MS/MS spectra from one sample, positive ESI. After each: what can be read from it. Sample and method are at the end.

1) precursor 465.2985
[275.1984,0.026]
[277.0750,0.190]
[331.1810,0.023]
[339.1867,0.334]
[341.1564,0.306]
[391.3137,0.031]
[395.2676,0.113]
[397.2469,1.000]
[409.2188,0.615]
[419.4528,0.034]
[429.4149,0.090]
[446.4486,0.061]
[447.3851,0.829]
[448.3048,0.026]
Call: Tentative composition C30H41O4+. A better scan would help confirm this. Much of the strong signal is not assigned to this ion. Retention time: 11.1 min.

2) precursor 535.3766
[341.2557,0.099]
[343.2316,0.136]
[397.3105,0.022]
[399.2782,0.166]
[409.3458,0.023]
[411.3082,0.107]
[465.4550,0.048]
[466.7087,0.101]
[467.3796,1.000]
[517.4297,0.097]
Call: Tentative composition C35H51O4+. A better scan would help confirm this. Much of the strong signal is not assigned to this ion. Retention time: 11.1 min.

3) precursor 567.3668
[107.0852,0.263] C8H11+
[109.1007,0.247] C8H13+
[135.1165,1.000] C10H15+
[203.1790,0.261] C15H23+
[275.1272,0.319] C16H19O4+
[277.1429,0.436] C16H21O4+
[289.1434,0.238] C17H21O4+
[307.1515,0.270]
[357.2044,0.242] C22H29O4+
[393.2420,0.267] C26H33O3+
[411.2527,0.314] C26H35O4+
[481.2889,0.274]
[549.3512,0.249]
[567.3607,0.483] C35H51O6+ precursor
Call: Tentative composition C35H51O6+. Confidence 0.80. Retention time: 11.1 min.

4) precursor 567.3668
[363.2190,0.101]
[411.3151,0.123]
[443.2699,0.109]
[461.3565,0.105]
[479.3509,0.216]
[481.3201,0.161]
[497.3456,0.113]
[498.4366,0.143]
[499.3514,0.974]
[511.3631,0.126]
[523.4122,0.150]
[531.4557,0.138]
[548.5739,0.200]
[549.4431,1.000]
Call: Tentative composition C35H51O6+. A better scan would help confirm this. Much of the strong signal is not assigned to this ion. Retention time: 11.1 min.

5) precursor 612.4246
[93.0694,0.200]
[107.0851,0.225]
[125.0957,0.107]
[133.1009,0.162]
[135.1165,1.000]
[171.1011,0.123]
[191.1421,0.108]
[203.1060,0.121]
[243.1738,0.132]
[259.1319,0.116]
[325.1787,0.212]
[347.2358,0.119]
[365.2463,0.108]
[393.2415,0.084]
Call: Tentative formulas, best first: C37H58NO6+ (96% of fragment height). If C37H58NO6+: fragment formulas: 393.2415 C26H33O3+, 365.2463 C25H33O2+, 347.2358 C25H31O+, 325.1787 C21H25O3+, 259.1319 C16H19O3+, 243.1738 C17H23O+, 203.1060 C13H15O2+, 191.1421 C13H19O+, 171.1011 C9H15O3+, 135.1165 C10H15+, 133.1009 C10H13+, 125.0957 C8H13O+, 107.0851 C8H11+, 93.0694 C7H9+. Retention time: 11.1 min.

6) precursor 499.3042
[93.0694,0.138] C7H9+
[107.0851,0.190] C8H11+
[135.1165,1.000] C10H15+
[191.1425,0.135] C13H19O+
[203.0698,0.172] C12H11O3+
[203.1057,0.113] C13H15O2+
[221.0805,0.165] C12H13O4+
[271.1319,0.141] C17H19O3+
[325.1788,0.332] C21H25O3+
[343.1895,0.204] C21H27O4+
[411.2521,0.240] C26H35O4+
[413.2310,0.112] C25H33O5+
[481.2894,0.183]
[499.2999,0.184] C30H43O6+ precursor
Call: C30H43O6+; most likely C30H42O6 as [M+H]+. No structure assigned. Confidence 0.88. Retention time: 11.2 min.

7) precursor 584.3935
[243.1398,0.039]
[393.2410,0.124] C26H33O3+
[411.2499,0.255] C26H35O4+
[417.3719,0.035]
[433.2808,0.065]
[435.3907,0.043]
[461.3197,0.120]
[479.3178,0.137] C34H41NO+•
[481.3286,0.037]
[498.7101,0.122]
[499.3207,1.000] C34H43O3+
[549.4083,0.046]
[566.5145,0.139]
[567.3784,0.433]
Call: Tentative composition C35H54NO6+. This ion alone may not settle the call. Confidence 0.70. Retention time: 11.2 min.

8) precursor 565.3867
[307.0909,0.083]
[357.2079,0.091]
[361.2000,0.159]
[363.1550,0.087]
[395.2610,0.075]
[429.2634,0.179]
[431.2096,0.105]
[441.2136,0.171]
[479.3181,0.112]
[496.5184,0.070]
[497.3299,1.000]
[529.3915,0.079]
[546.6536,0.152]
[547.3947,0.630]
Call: Tentative composition C36H53O5+. A better scan would help confirm this. Retention time: 11.2 min.

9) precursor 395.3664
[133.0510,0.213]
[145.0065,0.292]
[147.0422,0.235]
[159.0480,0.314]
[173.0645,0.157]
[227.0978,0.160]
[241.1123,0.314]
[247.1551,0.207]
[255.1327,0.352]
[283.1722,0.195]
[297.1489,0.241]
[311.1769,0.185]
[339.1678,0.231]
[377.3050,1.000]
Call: Tentative composition C29H47+. A better scan would help confirm this. Much of the strong signal is not assigned to this ion. Retention time: 11.2 min.

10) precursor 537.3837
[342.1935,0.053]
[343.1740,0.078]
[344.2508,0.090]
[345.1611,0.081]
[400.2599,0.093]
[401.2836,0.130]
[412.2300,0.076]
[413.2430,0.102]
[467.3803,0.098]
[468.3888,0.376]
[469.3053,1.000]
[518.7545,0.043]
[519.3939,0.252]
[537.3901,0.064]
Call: Tentative composition C35H51O4+. The selected precursor is its M+2 isotope peak. Retention time: 11.2 min.

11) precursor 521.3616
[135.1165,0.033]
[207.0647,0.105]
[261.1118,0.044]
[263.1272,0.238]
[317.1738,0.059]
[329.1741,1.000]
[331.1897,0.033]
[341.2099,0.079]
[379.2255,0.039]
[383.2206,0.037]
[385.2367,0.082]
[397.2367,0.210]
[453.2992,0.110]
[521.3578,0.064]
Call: Neutral losses: C5H8 to 453.2992. Tentative formulas, best first: C34H49O4+ (100% of fragment height). If C34H49O4+: assigned ions: 453.2992 C29H41O4+, 397.2367 C25H33O4+, 385.2367 C24H33O4+, 341.2099 C22H29O3+, 329.1741 C20H25O4+, 317.1738 C19H25O4+, 263.1272 C15H19O4+, 261.1118 C15H17O4+, 207.0647 C11H11O4+. Retention time: 11.2 min.

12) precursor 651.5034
[132.1016,0.024]
[185.1645,0.110] C10H21N2O+
[186.1484,0.024]
[199.1803,0.111] C11H23N2O+
[213.1595,0.044] C11H21N2O2+
[227.1751,0.062] C12H23N2O2+
[231.1699,0.173] C11H23N2O3+
[308.2579,0.048] C19H34NO2+
[326.2679,0.041] C19H36NO3+
[393.3466,0.714] C24H45N2O2+
[421.3417,1.000] C25H45N2O3+
[439.3523,0.059] C25H47N2O4+
[651.5013,0.029] C36H67N4O6+ precursor
Call: Tentative composition C36H67N4O6+. Confidence 0.64. Retention time: 11.3 min.

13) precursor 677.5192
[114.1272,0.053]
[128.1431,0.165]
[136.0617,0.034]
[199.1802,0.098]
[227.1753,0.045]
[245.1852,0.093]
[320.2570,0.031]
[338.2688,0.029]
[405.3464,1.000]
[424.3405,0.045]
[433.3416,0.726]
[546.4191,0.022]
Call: Fragments with one fitting formula: 128.1431 C8H18N+, 114.1272 C7H16N+. Tentative formulas, best first: C36H74N2O7P+ (96% of fragment height). Retention time: 11.3 min.

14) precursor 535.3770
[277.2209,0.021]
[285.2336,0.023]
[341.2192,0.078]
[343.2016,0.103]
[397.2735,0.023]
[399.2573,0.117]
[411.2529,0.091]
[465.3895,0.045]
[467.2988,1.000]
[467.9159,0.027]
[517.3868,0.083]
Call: Tentative composition C35H51O4+. A better scan would help confirm this. Much of the strong signal is not assigned to this ion. Retention time: 11.3 min.

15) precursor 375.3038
[157.1009,0.016] C12H13+
[195.1165,0.011] C15H15+
[197.1323,0.009] C15H17+
[209.1321,0.020] C16H17+
[211.1478,0.014] C16H19+
[223.1478,0.031] C17H19+
[235.1475,0.009] C18H19+
[249.1634,0.149] C19H21+
[250.1712,0.068] C19H22+•
[251.1789,0.115] C19H23+
[277.1946,0.012] C21H25+
[291.2101,0.016] C22H27+
[305.2260,0.017] C23H29+
[375.3036,1.000] C28H39+ precursor
Call: The ion is C28H39+. A better scan would help confirm this. Confidence 0.92. Retention time: 11.3 min.

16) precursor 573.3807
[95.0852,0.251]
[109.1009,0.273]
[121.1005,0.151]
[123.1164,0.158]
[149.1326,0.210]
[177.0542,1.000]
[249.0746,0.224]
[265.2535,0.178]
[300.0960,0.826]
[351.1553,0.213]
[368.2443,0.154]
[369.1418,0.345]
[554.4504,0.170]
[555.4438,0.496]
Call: Fragments with one fitting formula: 149.1326 C11H17+, 123.1164 C9H15+, 121.1005 C9H13+, 109.1009 C8H13+, 95.0852 C7H11+. Retention time: 11.4 min.

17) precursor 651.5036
[132.1015,0.033]
[185.1644,0.150] C10H21N2O+
[199.1799,0.049] C11H23N2O+
[213.1592,0.065] C11H21N2O2+
[227.1750,0.038]
[231.1700,0.188] C11H23N2O3+
[307.1549,0.029]
[308.2588,0.035]
[326.2689,0.036]
[393.3465,0.685] C24H45N2O2+
[421.3416,1.000] C25H45N2O3+
[435.3584,0.030]
[439.3526,0.065] C25H47N2O4+
[651.4973,0.053] C36H67N4O6+ precursor
Call: Tentative composition C36H67N4O6+. Confidence 0.64. Retention time: 11.4 min.

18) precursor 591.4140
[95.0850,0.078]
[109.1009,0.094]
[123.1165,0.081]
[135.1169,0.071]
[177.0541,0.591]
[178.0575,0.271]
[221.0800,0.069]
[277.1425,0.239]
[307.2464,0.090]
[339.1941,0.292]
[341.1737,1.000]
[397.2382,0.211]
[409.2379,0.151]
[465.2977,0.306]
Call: Fragments with one fitting formula: 135.1169 C10H15+, 123.1165 C9H15+, 109.1009 C8H13+, 95.0850 C7H11+. Tentative formulas, best first: C37H55N2O4+ (80% of fragment height). Retention time: 11.4 min.

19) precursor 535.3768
[135.1166,0.061] C10H15+
[219.1007,0.055] C13H15O3+
[221.0804,0.156] C12H13O4+
[275.1268,0.060] C16H19O4+
[277.1427,0.414] C16H21O4+
[285.1478,0.076] C18H21O3+
[341.2102,0.204] C22H29O3+
[342.1775,0.047]
[343.1895,1.000] C21H27O4+
[393.2410,0.047] C26H33O3+
[399.2504,0.085] C25H35O4+
[411.2519,0.220] C26H35O4+
[467.3135,0.166] C30H43O4+
[535.3756,0.092] C35H51O4+ precursor
Call: Tentative composition C35H51O4+. Class: Prenol lipids. Confidence 0.76. Retention time: 11.4 min.

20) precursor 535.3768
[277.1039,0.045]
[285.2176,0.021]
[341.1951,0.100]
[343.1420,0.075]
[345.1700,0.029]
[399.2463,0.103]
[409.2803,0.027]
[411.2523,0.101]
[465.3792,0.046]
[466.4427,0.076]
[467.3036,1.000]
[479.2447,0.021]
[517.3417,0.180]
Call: Tentative composition C35H51O4+. A better scan would help confirm this. Much of the strong signal is not assigned to this ion. Retention time: 11.5 min.

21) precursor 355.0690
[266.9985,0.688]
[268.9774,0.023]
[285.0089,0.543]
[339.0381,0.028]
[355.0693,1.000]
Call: Reads as siloxane background ion. Confidence 0.95. Retention time: 11.5 min.

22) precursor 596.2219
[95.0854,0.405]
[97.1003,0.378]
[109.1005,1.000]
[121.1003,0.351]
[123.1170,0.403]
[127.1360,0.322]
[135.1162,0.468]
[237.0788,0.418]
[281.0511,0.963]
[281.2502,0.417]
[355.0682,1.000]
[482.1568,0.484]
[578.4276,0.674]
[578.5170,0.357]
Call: Fragments with one fitting formula: 135.1162 C10H15+, 123.1170 C9H15+, 121.1003 C9H13+, 109.1005 C8H13+, 97.1003 C7H13+, 95.0854 C7H11+. Retention time: 11.5 min.

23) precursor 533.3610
[221.0807,0.075] C12H13O4+
[275.1273,0.342] C16H19O4+
[277.1428,0.339] C16H21O4+
[339.1946,0.321] C22H27O3+
[341.1739,1.000] C21H25O4+
[343.1904,0.087] C21H27O4+
[391.2262,0.093] C26H31O3+
[397.2366,0.477] C25H33O4+
[409.2362,0.365] C26H33O4+
[447.2893,0.095] C30H39O3+
[463.3210,0.062] C31H43O3+
[465.2991,0.761] C30H41O4+
[515.3517,0.074] C35H47O3+
[533.3611,0.182] C35H49O4+ precursor
Call: Tentative composition C35H49O4+. Confidence 0.87. Retention time: 11.5 min.

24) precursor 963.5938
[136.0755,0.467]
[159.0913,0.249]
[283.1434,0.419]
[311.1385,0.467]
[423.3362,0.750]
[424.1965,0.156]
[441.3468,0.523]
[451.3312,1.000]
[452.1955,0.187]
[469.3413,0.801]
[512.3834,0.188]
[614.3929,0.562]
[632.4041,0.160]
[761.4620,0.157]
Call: Fragments with one fitting formula: 159.0913 C10H11N2+, 136.0755 C8H10NO+. Retention time: 11.5 min.

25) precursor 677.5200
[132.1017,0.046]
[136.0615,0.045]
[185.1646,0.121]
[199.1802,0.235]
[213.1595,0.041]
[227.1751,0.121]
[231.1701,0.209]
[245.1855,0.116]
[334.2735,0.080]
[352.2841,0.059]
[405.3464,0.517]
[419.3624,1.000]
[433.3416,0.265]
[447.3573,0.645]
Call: Tentative formulas, best first: C36H74N2O7P+ (97% of fragment height). Retention time: 11.5 min.

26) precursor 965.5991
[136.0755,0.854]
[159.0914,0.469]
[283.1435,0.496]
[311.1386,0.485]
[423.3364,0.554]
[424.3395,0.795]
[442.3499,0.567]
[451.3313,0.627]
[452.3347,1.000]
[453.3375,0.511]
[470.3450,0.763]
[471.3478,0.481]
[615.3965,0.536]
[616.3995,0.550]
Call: Fragments with one fitting formula: 159.0914 C10H11N2+, 136.0755 C8H10NO+. Retention time: 11.6 min.

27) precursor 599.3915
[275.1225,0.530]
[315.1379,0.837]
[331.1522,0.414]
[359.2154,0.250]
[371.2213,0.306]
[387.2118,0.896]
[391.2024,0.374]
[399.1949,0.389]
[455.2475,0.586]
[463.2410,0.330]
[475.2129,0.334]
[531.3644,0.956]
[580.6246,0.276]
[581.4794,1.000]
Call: Tentative composition C36H55O7+. Much of the strong signal is not assigned to this ion. Retention time: 11.6 min.

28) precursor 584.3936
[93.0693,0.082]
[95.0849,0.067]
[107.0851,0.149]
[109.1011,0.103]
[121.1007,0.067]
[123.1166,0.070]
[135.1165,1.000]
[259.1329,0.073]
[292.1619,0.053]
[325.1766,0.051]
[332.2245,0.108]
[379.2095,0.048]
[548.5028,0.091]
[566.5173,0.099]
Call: Fragments with one fitting formula: 135.1165 C10H15+, 123.1166 C9H15+, 121.1007 C9H13+, 109.1011 C8H13+, 107.0851 C8H11+, 95.0849 C7H11+, 93.0693 C7H9+. Retention time: 11.6 min.

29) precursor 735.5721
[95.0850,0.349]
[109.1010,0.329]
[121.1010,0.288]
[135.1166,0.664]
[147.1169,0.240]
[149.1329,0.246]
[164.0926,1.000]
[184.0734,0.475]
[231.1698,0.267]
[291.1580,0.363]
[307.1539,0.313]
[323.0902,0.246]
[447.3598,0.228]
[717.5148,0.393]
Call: Fragments with one fitting formula: 164.0926 C7H10N5+, 147.1169 C11H15+, 135.1166 C10H15+, 121.1010 C9H13+, 109.1010 C8H13+, 95.0850 C7H11+. Retention time: 11.7 min.

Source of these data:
Source given for the study: soil microbial community
Acquired on: LTQ Orbitrap Velos Pro
Treatment: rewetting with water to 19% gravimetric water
Time: 30 min after wet-up
Material: arid grassland soil
Method: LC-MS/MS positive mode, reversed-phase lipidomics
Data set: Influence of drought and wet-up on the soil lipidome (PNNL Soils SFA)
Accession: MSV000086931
